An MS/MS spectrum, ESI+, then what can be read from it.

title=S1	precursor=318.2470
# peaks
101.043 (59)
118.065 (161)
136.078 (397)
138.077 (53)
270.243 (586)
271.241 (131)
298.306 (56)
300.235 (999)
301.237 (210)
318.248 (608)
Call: Losses from the precursor: H2O to 300.235, CH4S to 270.243. Low-mass fragments fit 118.065 C8H8N+. No formula scored well. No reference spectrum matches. Eluted at 4.8 min.

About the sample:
Organism: Homo sapiens
Instrument: maXis
Study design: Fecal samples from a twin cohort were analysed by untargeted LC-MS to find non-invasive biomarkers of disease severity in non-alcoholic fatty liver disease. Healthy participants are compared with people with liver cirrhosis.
Clinical group: healthy
Method: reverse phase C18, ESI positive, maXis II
Material: feces
Extract: methanol-water (1:1)
Data set: twin study
Accession: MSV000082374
